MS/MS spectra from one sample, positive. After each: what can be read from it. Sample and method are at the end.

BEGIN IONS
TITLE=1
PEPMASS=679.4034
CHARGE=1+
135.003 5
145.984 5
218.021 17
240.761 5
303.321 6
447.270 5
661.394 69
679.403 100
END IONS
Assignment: Tentatively Monensin B, COC(C(C)C(=O)O)C(C)C1OC2(CCC(C)(C3CCC(C)(C4OC(C5OC(O)(CO)C(C)CC5C)CC4C)O3)O2)CC(O)C1C or a related isomer (C35H60O11, [M+Na]+). Confidence 0.51. Retention 697 s.
Fragment ions: m/z 218.021 C11H6O5+•; m/z 661.394 C35H58NaO10+ loss of H2O; m/z 679.403 C35H60NaO11+ (precursor)
Ranked candidates for C35H60O11 [M+Na]+: Monensin B, COC(C(C)C(=O)O)C(C)C1OC2(CCC(C)(C3CCC(C)(C4OC(C5OC(O)(CO)C(C)CC5C)CC4C)O3)O2)CC(O)C1C 21%; CCC1(C2OC(C3OC(O)(CO)C(C)CC3C)CC2C)CCC(C2(C)CCC3(CC(O)C(C)C(C(C)C(O)C(C)C(=O)O)O3)O2)O1 4%; not listed 75%

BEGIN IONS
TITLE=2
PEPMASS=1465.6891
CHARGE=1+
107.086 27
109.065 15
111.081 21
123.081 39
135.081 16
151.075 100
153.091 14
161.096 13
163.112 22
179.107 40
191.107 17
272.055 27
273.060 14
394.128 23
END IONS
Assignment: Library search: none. No confident formula. Small ions: 163.112 C11H15O+, 161.096 C11H13O+, 153.091 C9H13O2+, 151.075 C9H11O2+, 135.081 C9H11O+, 123.081 C8H11O+, 111.081 C7H11O+, 109.065 C7H9O+, 107.086 C8H11+. Retention 706 s.

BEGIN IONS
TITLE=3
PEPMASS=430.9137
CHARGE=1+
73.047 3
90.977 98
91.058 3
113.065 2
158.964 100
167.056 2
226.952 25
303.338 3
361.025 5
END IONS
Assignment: Probably not a sample metabolite as such: salt cluster ion, C6H6O12Na7+. Confidence 0.84. Retention 687 s.

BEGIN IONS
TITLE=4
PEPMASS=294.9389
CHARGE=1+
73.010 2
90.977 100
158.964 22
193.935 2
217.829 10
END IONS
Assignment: Likely inorganic or metal-containing ion. Confidence 0.65. Retention 694 s.

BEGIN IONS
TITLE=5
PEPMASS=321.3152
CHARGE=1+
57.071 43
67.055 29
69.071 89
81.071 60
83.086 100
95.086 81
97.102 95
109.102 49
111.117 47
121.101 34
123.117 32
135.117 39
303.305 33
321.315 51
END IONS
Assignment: C22H41O+; most likely C22H42O2 as [M+H-H2O]+. No structure assigned. Confidence 0.85. Retention 704 s.
Fragment ions: m/z 57.071 C4H9+; m/z 67.055 C5H7+; m/z 69.071 C5H9+; m/z 81.071 C6H9+; m/z 83.086 C6H11+; m/z 95.086 C7H11+; m/z 97.102 C7H13+; m/z 109.102 C8H13+; m/z 111.117 C8H15+; m/z 121.101 C9H13+; m/z 123.117 C9H15+; m/z 135.117 C10H15+; m/z 303.305 C22H39+ loss of H2O; m/z 321.315 C22H41O+ (precursor)

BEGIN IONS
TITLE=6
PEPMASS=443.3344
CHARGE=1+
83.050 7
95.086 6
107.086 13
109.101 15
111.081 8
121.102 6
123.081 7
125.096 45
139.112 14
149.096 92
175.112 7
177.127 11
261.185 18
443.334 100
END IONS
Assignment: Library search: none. Tentative formulas, best first: C29H47OS+, score 0.48. Small ions: 149.096 C10H13O+, 139.112 C9H15O+, 125.096 C8H13O+, 123.081 C8H11O+, 121.102 C9H13+, 111.081 C7H11O+, 109.101 C8H13+, 107.086 C8H11+, 95.086 C7H11+, 83.050 C5H7O+. Retention 688 s.

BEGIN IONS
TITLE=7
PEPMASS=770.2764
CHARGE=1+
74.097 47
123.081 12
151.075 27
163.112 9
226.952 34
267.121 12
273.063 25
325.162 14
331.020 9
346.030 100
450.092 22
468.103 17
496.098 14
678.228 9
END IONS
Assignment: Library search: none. No confident formula. Small ions: 163.112 C11H15O+, 151.075 C9H11O2+, 123.081 C8H11O+. Retention 696 s.

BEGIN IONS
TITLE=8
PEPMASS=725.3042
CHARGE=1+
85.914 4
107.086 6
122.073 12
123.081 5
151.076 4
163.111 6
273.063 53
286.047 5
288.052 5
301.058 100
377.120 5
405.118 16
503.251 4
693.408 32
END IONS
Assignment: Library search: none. No confident formula. Small ions: 123.081 C8H11O+, 107.086 C8H11+. Retention 697 s.

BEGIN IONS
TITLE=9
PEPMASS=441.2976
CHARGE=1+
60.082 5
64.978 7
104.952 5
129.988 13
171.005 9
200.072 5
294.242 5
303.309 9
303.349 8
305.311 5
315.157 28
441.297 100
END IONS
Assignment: Tentative composition C26H42NaO4+. This scan alone may not settle the call. Retention 704 s.

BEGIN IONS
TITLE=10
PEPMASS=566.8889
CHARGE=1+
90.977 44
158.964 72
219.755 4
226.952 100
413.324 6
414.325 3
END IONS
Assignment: Likely inorganic or metal-containing ion. Confidence 0.80. Retention 705 s.

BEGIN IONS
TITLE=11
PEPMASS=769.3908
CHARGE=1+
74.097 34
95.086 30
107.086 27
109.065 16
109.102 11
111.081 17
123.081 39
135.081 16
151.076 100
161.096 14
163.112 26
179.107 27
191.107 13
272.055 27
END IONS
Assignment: Tentatively CCCNCc1c2c(O)c3c(O)c(C)c4c(c3c1O)C(=O)C(C)(OC=CC(OC)C(C)C(OC(C)=O)C(C)C(O)C(C)C(O)C(C)C=CC=C(C)C(=O)N2)O4 or a related isomer (C41H56N2O12, [M+H]+). Confidence 0.52. Retention 694 s.
Fragment ions: m/z 74.097 C4H12N+; m/z 95.086 C7H11+; m/z 107.086 C8H11+; m/z 109.065 C7H9O+; m/z 109.102 C8H13+; m/z 111.081 C7H11O+; m/z 123.081 C8H11O+; m/z 135.081 C9H11O+; m/z 151.076 C9H11O2+; m/z 161.096 C11H13O+; m/z 163.112 C11H15O+; m/z 179.107 C11H15O2+; m/z 191.107 C12H15O2+; m/z 272.055 C14H10NO5+
Ranked candidates for C41H56N2O12 [M+H]+: CCN(CC)C(=O)COc1cc2c(O)c3c(O)c(C)c4c(c13)C(=O)C(C)(OC=CC(OC)C(C)C(O)C(C)C(O)C(C)C(O)C(C)C=CC=C(C)C(=O)N2)O4 29%; CCCNCc1c2c(O)c3c(O)c(C)c4c(c3c1O)C(=O)C(C)(OC=CC(OC)C(C)C(OC(C)=O)C(C)C(O)C(C)C(O)C(C)C=CC=C(C)C(=O)N2)O4 7%; not listed 64%

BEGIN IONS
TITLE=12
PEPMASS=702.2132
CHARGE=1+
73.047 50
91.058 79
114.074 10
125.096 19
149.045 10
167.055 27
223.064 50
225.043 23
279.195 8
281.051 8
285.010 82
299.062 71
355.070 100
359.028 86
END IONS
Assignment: Likely siloxane background ion. Confidence 0.95. Retention 689 s.

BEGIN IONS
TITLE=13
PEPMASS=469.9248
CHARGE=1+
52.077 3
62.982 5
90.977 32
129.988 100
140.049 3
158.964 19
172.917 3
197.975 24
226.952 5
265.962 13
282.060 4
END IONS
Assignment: Likely inorganic or metal-containing ion. Confidence 0.80. Retention 707 s.

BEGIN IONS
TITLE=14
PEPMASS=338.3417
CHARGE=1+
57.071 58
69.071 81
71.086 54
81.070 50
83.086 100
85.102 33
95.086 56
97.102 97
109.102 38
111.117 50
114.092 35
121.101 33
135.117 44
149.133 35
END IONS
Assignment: C22H44NO+; most likely C22H43NO as [M+H]+. No structure assigned. Confidence 0.95. Retention 706 s.
Fragment ions: m/z 57.071 C4H9+; m/z 69.071 C5H9+; m/z 71.086 C5H11+; m/z 81.070 C6H9+; m/z 83.086 C6H11+; m/z 85.102 C6H13+; m/z 95.086 C7H11+; m/z 97.102 C7H13+; m/z 109.102 C8H13+; m/z 111.117 C8H15+; m/z 114.092 C6H12NO+; m/z 121.101 C9H13+; m/z 135.117 C10H15+; m/z 149.133 C11H17+

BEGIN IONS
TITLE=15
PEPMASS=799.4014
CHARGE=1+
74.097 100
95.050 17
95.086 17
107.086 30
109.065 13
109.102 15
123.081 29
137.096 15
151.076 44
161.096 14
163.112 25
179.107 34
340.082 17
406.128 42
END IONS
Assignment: Tentative composition C42H59N2O13+. Confidence 0.61. Retention 696 s.
Fragment ions: m/z 74.097 C4H12N+; m/z 95.050 C6H7O+; m/z 95.086 C7H11+; m/z 107.086 C8H11+; m/z 109.065 C7H9O+; m/z 109.102 C8H13+; m/z 123.081 C8H11O+; m/z 137.096 C9H13O+; m/z 151.076 C9H11O2+; m/z 161.096 C11H13O+; m/z 163.112 C11H15O+; m/z 179.107 C11H15O2+; m/z 340.082 C18H14NO6+; m/z 406.128 C23H20NO6+

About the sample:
MS platform: Q Exactive HF
Preparation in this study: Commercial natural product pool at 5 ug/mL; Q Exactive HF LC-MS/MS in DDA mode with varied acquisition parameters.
Material: commercial natural products pool
Method: DDA, NCE 30
Dose: 5 ug/mL
Data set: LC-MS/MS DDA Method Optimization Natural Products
Keywords: Natural compounds, Parameters, DDA
